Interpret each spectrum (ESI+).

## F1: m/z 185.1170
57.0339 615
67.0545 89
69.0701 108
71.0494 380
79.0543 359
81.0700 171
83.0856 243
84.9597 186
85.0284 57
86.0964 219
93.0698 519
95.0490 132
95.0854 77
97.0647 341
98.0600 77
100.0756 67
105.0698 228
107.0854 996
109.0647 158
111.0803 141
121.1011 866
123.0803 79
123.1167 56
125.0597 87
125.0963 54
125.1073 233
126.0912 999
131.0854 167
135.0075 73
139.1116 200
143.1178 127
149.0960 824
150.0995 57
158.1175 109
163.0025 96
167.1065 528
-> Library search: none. Formula: undetermined. Losses from the precursor: H2O to 167.1065, 2 H2O to 149.0960, CH2O2 to 139.1116, CH2O2 + H2O to 121.1011. Low-mass fragments fit 126.0912 C7H12NO+, 121.1011 C9H13+, 107.0854 C8H11+, 97.0647 C6H9O+, 93.0698 C7H9+, 79.0543 C6H7+, 71.0494 C4H7O+, 57.0339 C3H5O+. It comes off at 2.5 min.

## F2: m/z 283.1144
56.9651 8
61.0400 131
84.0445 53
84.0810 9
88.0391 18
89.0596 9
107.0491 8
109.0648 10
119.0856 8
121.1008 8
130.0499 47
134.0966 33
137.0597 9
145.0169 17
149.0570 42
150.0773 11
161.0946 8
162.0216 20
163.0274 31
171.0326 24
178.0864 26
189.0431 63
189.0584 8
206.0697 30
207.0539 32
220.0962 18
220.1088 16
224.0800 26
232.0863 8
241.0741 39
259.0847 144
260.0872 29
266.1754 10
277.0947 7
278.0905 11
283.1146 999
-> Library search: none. Formula: undetermined. Low-mass fragments fit 150.0773 C6H8N5+, 130.0499 C5H8NO3+, 121.1008 C9H13+, 109.0648 C7H9O+, 107.0491 C7H7O+, 89.0596 C4H9O2+, 88.0391 C3H6NO2+, 84.0445 C4H6NO+. Commonly read as 84.0445 (glutamate or glutamine fragment), though other structures fit. It comes off at 2.5 min.

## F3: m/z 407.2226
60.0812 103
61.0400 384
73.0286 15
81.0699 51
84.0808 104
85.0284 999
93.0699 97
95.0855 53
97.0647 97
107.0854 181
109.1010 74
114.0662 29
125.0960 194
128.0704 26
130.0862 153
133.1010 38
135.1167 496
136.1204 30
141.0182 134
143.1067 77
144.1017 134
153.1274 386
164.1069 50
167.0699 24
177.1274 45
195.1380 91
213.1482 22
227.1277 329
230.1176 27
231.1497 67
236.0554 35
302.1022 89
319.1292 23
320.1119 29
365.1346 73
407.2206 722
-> Ion C18H35N2O6S+, likely [M+H]+ of C18H34N2O6S; structure open. A better scan would help confirm this. Estimated probability 0.72. It comes off at 2.5 min.
Structure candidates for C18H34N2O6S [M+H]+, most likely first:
CCCCCC(CC(=O)OC(CC(=O)[O-])C[N+](C)(C)C)SCC(N)C(=O)O (in silico), p=0.13
none of these, p=0.87

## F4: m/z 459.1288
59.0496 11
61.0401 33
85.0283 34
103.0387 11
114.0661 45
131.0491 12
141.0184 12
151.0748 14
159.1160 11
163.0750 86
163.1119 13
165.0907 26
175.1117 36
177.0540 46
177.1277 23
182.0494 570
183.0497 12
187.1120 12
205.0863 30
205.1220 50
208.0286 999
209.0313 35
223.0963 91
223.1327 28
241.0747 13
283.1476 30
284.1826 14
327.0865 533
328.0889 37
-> Likely CSc1nc(NC(=O)NC(C(=O)O)C(C)O)c2ncn(C3OC(CO)C(O)C3O)c2n1 (C16H22N6O8S, [M+H]+). Estimated probability 0.73. It comes off at 2.5 min.
Structure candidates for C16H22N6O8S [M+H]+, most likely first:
CSc1nc(NC(=O)NC(C(=O)O)C(C)O)c2ncn(C3OC(CO)C(O)C3O)c2n1, p=0.73
none of these, p=0.27

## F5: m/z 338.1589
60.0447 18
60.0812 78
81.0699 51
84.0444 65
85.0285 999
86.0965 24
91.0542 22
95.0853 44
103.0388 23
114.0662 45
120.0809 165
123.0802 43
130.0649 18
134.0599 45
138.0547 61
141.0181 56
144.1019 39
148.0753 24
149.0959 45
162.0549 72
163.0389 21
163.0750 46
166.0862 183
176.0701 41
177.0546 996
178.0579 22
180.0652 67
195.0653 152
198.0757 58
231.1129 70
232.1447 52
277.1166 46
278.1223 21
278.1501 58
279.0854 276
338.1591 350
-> Ion C17H24NO6+, likely [M+H]+ of C17H23NO6; structure open. Estimated probability 0.84. It comes off at 2.5 min.
Structure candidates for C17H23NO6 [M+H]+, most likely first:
COc1ccc(C=CC(=O)OC(CC(=O)[O-])C[N+](C)(C)C)cc1O (in silico), p=0.07
COc1cc(C=CC(=O)OC(CC(=O)[O-])C[N+](C)(C)C)ccc1O (in silico), p=0.06
none of these, p=0.87

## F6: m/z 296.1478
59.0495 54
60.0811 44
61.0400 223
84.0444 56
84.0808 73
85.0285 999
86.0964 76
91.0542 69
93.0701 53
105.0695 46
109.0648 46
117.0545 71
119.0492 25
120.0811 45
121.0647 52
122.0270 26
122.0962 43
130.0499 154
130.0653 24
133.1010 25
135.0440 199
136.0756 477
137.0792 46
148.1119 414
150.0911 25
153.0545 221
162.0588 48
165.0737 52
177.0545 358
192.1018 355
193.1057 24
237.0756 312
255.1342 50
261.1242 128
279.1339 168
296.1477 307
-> Tentative composition C15H22NO5+. A better scan would help confirm this. Estimated probability 0.83. It comes off at 2.5 min.

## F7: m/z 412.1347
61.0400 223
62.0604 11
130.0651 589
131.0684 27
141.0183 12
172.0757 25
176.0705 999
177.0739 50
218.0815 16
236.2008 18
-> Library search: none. Tentative formulas, best first: C17H22N3O9+ (score 0.84, explains 96%); C18H26N3O4S2+ (score 0.12, explains 100%). Top candidate: [M+H]+ of C17H21N3O9. Low-mass fragments fit 130.0651 C9H8N+. Commonly read as 130.0651 (indole methylene), though other structures fit. It comes off at 2.5 min.

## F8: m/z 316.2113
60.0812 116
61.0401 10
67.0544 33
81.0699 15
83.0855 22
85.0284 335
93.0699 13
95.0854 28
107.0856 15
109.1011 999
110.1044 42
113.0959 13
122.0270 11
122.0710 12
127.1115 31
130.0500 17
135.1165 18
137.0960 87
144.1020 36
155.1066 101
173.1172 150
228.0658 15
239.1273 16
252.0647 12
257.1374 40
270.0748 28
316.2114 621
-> A weak lead: CAR 9:1;O, C16H29NO5, [M+H]+. Estimated probability 0.69. It comes off at 2.6 min.

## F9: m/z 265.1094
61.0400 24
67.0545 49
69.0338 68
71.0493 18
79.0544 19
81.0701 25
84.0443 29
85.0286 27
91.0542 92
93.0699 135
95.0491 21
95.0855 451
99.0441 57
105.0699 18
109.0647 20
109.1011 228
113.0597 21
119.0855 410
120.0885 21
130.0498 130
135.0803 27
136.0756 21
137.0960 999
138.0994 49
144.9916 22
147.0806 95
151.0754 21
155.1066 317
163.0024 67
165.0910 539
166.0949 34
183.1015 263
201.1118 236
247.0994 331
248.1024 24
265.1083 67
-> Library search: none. Tentative formulas, best first: C11H21O5S+ (score 0.84, explains 86%); C14H18ClN2O+ (score 0.16, explains 67%). Top candidate: [M+H]+ of C11H20O5S. Losses from the precursor: H2O to 247.0994. Low-mass fragments fit 155.1066 C9H15O2+, 137.0960 C9H13O+, 119.0855 C9H11+, 109.1011 C8H13+, 95.0855 C7H11+, 93.0699 C7H9+, 91.0542 C7H7+, 69.0338 C4H5O+. It comes off at 2.6 min.

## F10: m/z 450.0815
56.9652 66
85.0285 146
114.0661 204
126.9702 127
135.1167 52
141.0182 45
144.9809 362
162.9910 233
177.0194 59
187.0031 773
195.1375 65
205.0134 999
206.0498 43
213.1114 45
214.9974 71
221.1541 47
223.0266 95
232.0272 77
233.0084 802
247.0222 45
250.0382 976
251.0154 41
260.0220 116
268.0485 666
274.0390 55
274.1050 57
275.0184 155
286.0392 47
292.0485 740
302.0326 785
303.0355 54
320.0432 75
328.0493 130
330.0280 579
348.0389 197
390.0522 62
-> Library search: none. Tentative formulas, best first: C15H20N3O11S+ (score 0.15, explains 96%); C15H22N3O9P2+ (score 0.09, explains 100%). Low-mass fragments fit 135.1167 C10H15+, 114.0661 C4H8N3O+, 85.0285 C4H5O2+. It comes off at 2.6 min.

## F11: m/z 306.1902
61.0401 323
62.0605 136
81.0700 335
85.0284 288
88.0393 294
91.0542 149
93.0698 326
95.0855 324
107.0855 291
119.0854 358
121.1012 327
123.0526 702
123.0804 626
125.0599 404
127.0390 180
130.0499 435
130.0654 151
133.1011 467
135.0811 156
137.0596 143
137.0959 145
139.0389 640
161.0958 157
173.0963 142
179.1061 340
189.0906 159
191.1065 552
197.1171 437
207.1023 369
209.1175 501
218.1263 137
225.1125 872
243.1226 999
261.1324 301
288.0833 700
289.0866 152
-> Tentative composition C14H28NO6+. Another ion of the same compound would help confirm this. Estimated probability 0.90. It comes off at 2.6 min.

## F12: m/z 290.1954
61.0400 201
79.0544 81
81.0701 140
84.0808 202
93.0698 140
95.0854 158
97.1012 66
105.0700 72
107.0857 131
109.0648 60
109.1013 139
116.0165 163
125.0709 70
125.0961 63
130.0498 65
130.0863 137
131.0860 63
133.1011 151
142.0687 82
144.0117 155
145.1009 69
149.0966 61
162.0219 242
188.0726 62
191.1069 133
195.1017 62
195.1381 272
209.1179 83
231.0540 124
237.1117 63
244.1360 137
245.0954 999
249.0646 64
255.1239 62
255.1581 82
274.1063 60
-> Tentative composition C14H28NO5+. A better scan would help confirm this. Much of the strong signal is not assigned to this ion. It comes off at 2.6 min.

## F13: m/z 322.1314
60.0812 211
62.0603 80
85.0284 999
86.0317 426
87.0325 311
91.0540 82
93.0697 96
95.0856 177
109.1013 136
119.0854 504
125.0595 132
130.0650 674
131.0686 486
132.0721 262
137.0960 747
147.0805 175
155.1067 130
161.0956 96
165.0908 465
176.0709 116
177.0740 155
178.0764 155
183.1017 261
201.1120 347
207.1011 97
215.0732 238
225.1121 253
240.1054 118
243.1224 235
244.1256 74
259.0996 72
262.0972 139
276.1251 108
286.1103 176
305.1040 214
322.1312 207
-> Fragment formulas: 201.1120 C10H17O4+, 165.0908 C10H13O2+, 137.0960 C9H13O+, 130.0650 C9H8N+, 119.0854 C9H11+, 85.0284 C4H5O2+. Ion C13H24NO6S+, likely [M+H]+ of C13H23NO6S; structure open. Estimated probability 0.78. It comes off at 2.6 min.

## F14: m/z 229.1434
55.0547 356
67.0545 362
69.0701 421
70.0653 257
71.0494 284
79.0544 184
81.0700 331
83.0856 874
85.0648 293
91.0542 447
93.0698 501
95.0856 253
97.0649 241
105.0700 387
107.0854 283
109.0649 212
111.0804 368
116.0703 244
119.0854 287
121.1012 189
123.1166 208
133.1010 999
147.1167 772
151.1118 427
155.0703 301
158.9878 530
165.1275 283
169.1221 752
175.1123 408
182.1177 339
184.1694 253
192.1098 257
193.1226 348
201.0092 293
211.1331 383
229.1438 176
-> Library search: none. Formula: undetermined. Losses from the precursor: H2O to 211.1331, 3 H2O to 175.1123, C2H4O2 to 169.1221, C6H10O4 to 83.0856. Low-mass fragments fit 151.1118 C10H15O+, 111.0804 C7H11O+, 93.0698 C7H9+, 83.0856 C6H11+, 81.0700 C6H9+, 69.0701 C5H9+, 67.0545 C5H7+, 55.0547 C4H7+. It comes off at 2.6 min.

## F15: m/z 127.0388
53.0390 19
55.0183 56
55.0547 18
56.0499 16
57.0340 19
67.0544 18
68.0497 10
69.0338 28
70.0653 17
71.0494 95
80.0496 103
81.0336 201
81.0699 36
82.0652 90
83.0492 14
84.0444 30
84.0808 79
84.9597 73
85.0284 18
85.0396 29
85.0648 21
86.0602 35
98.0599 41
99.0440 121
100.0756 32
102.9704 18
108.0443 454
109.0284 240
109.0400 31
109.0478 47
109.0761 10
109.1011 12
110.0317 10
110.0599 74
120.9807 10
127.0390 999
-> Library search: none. Formula: undetermined. Losses from the precursor: H2O to 109.0284, CO to 99.0440, CH2O2 to 81.0336. Low-mass fragments fit 109.0284 C6H5O2+, 99.0440 C5H7O2+, 85.0396 C3H5N2O+, 81.0336 C5H5O+, 71.0494 C4H7O+, 69.0338 C4H5O+, 55.0183 C3H3O+. It comes off at 2.6 min.

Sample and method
Organism: Homo sapiens
MS platform: Q Exactive
Study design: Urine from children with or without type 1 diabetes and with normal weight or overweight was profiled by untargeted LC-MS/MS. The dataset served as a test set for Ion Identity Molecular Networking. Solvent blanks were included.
Method: C18 RP-UHPLC, positive mode, Q Exactive
Material: urine
Clinical group: type 1 diabetes, overweight
Project: IIN - Seed Urine Data
